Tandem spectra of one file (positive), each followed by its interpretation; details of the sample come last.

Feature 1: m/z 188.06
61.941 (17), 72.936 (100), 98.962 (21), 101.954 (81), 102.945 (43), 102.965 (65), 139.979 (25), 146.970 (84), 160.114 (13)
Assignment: Likely inorganic or metal-containing ion. A better scan would help confirm this. Estimated probability 0.78. RT 1099 s.

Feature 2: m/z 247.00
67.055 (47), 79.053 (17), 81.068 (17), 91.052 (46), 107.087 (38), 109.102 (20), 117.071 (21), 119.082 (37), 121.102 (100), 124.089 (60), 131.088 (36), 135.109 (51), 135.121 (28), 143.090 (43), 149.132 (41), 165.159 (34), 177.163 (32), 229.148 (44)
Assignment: Likely inorganic or metal-containing ion. A better scan would help confirm this. Estimated probability 0.78. RT 1095 s.

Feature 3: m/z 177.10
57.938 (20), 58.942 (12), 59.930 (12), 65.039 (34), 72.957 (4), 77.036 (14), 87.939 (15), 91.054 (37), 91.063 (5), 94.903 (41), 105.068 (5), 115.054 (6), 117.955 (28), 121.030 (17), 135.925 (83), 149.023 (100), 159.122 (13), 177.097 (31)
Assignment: Fragments with one fitting formula: 65.039 C5H5+. RT 1097 s.

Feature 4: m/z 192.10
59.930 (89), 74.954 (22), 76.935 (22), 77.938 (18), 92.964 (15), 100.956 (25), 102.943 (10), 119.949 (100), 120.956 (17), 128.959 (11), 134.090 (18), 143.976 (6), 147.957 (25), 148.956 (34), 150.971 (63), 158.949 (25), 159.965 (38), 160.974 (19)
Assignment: Likely inorganic or metal-containing ion. Estimated probability 0.80. RT 1099 s.

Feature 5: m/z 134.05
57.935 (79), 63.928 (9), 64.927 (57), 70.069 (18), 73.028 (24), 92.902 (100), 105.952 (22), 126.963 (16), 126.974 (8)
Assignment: Likely inorganic or metal-containing ion. Estimated probability 0.80. RT 1099 s.

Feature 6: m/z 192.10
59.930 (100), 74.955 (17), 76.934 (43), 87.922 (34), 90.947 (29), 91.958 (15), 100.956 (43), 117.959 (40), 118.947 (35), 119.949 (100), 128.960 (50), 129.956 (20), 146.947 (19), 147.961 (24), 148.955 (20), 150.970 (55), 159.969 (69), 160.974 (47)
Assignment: Likely inorganic or metal-containing ion. Estimated probability 0.80. RT 1096 s.

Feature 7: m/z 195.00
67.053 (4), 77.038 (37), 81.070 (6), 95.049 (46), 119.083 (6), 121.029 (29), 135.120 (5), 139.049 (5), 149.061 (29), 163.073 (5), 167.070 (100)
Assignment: Unknown. RT 1098 s.

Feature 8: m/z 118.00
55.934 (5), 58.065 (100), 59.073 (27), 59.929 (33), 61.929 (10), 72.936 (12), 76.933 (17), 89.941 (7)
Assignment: Likely inorganic or metal-containing ion. A better scan would help confirm this. Estimated probability 0.78. RT 1097 s.

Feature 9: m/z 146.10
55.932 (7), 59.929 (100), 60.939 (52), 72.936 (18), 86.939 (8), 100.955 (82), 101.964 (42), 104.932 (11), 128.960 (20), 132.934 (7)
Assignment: Likely inorganic or metal-containing ion. Estimated probability 0.80. RT 1099 s.

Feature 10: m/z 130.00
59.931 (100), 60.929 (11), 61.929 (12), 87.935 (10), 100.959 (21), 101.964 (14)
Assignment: Likely inorganic or metal-containing ion. Estimated probability 0.80. RT 1097 s.

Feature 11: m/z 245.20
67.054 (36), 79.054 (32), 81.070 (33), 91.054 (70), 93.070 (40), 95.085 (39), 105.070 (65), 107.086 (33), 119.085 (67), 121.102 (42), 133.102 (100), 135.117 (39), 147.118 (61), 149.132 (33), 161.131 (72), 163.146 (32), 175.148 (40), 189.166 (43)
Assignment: Likely inorganic or metal-containing ion. A better scan would help confirm this. Estimated probability 0.78. RT 1095 s.

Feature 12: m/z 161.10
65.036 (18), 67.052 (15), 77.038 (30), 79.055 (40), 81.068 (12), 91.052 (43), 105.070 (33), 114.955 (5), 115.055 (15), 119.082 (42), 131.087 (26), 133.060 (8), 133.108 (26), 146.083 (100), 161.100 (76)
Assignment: Unknown. RT 1099 s.

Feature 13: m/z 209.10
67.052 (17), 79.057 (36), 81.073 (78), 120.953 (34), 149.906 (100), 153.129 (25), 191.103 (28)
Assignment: Likely inorganic or metal-containing ion. A better scan would help confirm this. Estimated probability 0.78. RT 1098 s.

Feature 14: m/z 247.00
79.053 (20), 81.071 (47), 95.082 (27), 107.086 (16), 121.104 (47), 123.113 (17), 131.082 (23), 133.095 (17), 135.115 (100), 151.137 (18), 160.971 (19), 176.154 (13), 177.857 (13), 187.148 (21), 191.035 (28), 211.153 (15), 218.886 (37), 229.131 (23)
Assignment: Likely inorganic or metal-containing ion. A better scan would help confirm this. Estimated probability 0.78. RT 1098 s.

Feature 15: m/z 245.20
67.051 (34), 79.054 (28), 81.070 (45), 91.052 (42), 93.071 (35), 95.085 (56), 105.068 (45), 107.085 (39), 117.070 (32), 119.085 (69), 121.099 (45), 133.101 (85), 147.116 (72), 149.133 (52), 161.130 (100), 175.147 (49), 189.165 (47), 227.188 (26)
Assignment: Likely inorganic or metal-containing ion. A better scan would help confirm this. Estimated probability 0.78. RT 1098 s.

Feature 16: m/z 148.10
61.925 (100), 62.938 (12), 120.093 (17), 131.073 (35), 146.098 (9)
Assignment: Likely inorganic or metal-containing ion. A better scan would help confirm this. Estimated probability 0.78. RT 1096 s.

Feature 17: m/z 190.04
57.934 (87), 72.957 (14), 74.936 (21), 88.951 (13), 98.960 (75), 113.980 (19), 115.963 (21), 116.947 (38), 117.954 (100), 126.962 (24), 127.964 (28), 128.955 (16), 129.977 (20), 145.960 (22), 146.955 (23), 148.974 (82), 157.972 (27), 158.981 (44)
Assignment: Likely inorganic or metal-containing ion. Estimated probability 0.80. RT 1099 s.

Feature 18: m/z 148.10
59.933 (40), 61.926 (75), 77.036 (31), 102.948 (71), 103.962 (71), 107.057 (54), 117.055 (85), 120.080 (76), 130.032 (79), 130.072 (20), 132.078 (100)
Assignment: Likely inorganic or metal-containing ion. A better scan would help confirm this. Estimated probability 0.78. RT 1099 s.

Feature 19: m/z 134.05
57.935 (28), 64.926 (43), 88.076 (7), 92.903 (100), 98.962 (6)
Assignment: Likely inorganic or metal-containing ion. Estimated probability 0.80. RT 1096 s.

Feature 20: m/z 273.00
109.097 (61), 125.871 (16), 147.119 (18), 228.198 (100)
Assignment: Likely inorganic or metal-containing ion. A better scan would help confirm this. Estimated probability 0.78. RT 1098 s.

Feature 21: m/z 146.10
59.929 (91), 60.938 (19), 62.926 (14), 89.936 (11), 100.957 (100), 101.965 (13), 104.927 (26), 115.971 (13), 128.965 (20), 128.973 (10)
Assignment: Likely inorganic or metal-containing ion. Estimated probability 0.80. RT 1097 s.

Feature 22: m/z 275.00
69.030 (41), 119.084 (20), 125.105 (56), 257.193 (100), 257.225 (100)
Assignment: Likely inorganic or metal-containing ion. A better scan would help confirm this. Estimated probability 0.78. RT 1095 s.

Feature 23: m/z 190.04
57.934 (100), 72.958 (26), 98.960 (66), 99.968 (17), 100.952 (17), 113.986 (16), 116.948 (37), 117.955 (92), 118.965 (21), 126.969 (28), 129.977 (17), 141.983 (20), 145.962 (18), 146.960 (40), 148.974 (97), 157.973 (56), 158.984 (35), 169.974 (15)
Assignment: Likely inorganic or metal-containing ion. Estimated probability 0.80. RT 1096 s.

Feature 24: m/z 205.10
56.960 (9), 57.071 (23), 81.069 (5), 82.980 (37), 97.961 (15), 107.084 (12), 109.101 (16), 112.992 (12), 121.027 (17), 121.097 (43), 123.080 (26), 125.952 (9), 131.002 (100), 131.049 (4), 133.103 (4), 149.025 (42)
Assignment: Fragments with one fitting formula: 121.097 C4H13N2O2+, 109.101 C8H13+. RT 1097 s.

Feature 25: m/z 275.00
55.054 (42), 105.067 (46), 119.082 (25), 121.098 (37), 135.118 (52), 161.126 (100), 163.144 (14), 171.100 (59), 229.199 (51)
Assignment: Likely inorganic or metal-containing ion. A better scan would help confirm this. Estimated probability 0.78. RT 1098 s.

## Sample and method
Species: Mus musculus
Acquired on: ABI Sciex 5600 TripleTOF
Genotype: Ahr heterozygous (Ahr+/-)
Material: serum
Treatment: none (chow diet)
Sample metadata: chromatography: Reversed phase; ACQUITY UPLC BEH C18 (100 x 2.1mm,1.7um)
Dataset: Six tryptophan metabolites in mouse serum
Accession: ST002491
